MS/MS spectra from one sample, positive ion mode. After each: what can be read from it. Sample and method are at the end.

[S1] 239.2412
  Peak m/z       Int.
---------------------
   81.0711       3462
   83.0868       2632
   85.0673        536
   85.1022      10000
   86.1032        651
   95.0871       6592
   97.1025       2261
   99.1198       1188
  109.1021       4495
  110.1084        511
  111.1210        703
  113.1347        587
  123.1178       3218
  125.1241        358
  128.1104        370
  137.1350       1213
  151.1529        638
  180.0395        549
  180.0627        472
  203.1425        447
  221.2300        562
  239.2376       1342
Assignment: No formula scored well. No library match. tR 449 s.

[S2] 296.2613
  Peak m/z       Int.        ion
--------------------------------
   74.9990        817
   80.0614        842
   81.0676        643
   85.0312        668
   95.0891        941
  121.1019       1387   C9H13+
  127.1166        866
  137.0678        718
  139.0807        792
  144.1037       1089
  149.0978        743
  188.1237        668
  219.0438        792
  224.2381       1980 C15H30N+ (loss of C3H4O2)
  236.1823        668
  236.2385      10000 C16H30N+ (loss of C2H4O2)
  237.2454       1361
  249.9906        767
  266.2545       1906
  278.2484       1609 C18H32NO+ (loss of H2O)
  279.2312        842 C18H31O2+ (loss of NH3)
  280.2378        718
Assignment: Tentative composition C18H34NO2+. This scan alone may not settle the call. tR 335 s.

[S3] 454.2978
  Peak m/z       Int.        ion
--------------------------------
   85.1010        395
  134.0798        320
  184.1251        320
  216.0656       1025 C12H10NO3+
  226.0308        341
  234.0792        309
  282.2843        374
  285.2587        448  C21H33+
  296.3615        331
  298.7377        416
  313.1851        416
  313.2772      10000
  314.2796       1611
  411.2461        384
  452.3160        363
Assignment: Tentative composition C28H40NO4+. This scan alone may not settle the call. tR 347 s.

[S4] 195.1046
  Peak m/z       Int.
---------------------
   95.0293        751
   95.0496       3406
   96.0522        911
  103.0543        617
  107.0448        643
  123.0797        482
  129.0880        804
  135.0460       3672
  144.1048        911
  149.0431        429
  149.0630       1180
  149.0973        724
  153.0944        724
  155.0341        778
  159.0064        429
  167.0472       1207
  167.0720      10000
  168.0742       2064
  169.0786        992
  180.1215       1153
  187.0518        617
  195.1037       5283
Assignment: Precursor loses C2H6O to 149.0630. By mass alone: 149.0973 C10H13O+. No formula scored well. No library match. tR 302 s.

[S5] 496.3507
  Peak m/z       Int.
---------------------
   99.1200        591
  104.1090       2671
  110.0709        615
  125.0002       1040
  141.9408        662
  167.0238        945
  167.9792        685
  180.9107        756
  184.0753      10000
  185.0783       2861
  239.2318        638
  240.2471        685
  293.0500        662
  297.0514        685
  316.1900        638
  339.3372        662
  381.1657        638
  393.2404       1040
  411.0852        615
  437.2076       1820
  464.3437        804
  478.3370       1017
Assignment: No formula scored well. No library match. tR 368 s.

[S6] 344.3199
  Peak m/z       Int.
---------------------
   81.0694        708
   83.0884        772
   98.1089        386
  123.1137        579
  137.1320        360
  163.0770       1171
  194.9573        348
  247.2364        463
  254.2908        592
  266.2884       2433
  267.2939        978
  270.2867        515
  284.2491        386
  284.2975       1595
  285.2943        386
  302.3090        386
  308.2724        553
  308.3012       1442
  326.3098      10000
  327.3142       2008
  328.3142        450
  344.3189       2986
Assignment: Precursor loses H2O to 326.3098, C2H4O2 to 284.2975. No formula scored well. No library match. tR 388 s.

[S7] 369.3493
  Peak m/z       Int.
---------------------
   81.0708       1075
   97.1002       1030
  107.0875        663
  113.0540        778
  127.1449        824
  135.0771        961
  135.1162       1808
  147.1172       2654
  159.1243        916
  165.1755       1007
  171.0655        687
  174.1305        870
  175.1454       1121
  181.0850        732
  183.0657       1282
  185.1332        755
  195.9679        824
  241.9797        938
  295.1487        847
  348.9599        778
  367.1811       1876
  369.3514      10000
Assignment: By mass alone: 147.1172 C11H15+, 97.1002 C7H13+, 81.0708 C6H9+. No formula scored well. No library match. tR 613 s.

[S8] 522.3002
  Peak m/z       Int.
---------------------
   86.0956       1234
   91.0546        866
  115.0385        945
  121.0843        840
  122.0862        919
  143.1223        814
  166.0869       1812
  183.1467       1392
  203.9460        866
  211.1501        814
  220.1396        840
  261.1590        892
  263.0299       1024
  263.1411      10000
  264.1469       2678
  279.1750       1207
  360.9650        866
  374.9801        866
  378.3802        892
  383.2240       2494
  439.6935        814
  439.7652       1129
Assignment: By mass alone: 91.0546 C7H7+, 86.0956 C5H12N+. No formula scored well. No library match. tR 210 s.

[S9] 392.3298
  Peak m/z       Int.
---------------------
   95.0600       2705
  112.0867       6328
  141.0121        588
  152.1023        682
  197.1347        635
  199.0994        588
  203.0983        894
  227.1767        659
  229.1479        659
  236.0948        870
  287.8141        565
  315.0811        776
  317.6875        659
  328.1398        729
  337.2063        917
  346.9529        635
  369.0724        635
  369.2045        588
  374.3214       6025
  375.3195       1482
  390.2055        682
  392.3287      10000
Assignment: Tentative composition C23H42N3O2+. This scan alone may not settle the call. tR 284 s.

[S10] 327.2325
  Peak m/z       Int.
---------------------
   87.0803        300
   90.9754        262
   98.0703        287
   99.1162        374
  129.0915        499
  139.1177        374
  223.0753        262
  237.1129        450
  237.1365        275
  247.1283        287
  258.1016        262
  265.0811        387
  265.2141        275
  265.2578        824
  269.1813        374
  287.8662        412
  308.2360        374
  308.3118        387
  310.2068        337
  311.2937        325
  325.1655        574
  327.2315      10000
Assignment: Precursor loses NH3 to 310.2068. By mass alone: 99.1162 C7H15+. No formula scored well. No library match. tR 456 s.

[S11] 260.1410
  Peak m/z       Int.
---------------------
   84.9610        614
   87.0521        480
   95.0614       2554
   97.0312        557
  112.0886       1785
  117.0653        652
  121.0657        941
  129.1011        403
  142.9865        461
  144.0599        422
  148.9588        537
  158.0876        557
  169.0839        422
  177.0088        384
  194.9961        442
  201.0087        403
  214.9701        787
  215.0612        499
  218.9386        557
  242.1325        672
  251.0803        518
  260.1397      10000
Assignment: Tentative composition C14H18N3O2+. This scan alone may not settle the call. tR 57 s.

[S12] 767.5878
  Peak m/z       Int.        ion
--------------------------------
  129.0332        333
  147.1195        468
  163.1526        489
  195.1459        405
  204.0072        312
  215.1793        645  C16H23+
  245.9585        478
  267.0569        353
  277.0831        302
  297.1239        353
  354.0361        322
  357.2815      10000 C24H37O2+
  358.2839       1497
  375.2917       1227 C24H39O3+
  376.3130        457
  555.3228        322
  625.6749        312
Assignment: Tentatively CC(CCC(=O)O)C1CCC2C3C(O)CC4CC(OC(=O)CCC(C)C5CCC6C7CCC8CC(O)CCC8(C)C7CC(O)C56C)CCC4(C)C3CCC12C or a related isomer (C48H78O7, [M+H]+). Likely class: Steroids and steroid derivatives. tR 282 s.

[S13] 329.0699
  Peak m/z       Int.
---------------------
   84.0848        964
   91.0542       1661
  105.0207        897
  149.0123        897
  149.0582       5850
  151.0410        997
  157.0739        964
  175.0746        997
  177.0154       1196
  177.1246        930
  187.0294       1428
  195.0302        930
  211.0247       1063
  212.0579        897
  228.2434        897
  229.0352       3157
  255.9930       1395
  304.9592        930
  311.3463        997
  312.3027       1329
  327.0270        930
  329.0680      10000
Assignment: By mass alone: 91.0542 C7H7+. Commonly read as 91.0542 (benzyl or tropylium), though other structures fit. No formula scored well. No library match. tR 161 s.

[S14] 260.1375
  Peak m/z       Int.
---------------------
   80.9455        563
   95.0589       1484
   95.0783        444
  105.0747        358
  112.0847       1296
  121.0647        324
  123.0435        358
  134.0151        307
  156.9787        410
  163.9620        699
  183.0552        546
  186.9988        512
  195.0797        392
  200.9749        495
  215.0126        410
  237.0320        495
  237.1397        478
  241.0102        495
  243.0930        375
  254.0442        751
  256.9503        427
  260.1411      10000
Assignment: Tentative composition C14H18N3O2+. This scan alone may not settle the call. tR 58 s.

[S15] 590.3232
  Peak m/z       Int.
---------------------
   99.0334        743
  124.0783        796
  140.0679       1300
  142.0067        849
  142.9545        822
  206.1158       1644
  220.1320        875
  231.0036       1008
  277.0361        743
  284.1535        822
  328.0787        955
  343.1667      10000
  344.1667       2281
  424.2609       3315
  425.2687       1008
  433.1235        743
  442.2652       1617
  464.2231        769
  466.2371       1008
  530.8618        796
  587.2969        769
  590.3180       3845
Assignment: Tentative formulas, best first: C30H50NNaO7P+ (score 0.15, explains 84%). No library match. tR 214 s.

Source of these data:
Species: Homo sapiens
MS platform: impact
Preparation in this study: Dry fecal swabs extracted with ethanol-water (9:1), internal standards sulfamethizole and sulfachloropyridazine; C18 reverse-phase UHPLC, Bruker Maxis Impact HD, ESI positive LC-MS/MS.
Sample: method: C18 reverse phase, ESI positive, Maxis Impact HD; extract: ethanol-water (9:1); clinical group: healthy; time: day 18; material: feces
Project: Malawi Legume Study
MassIVE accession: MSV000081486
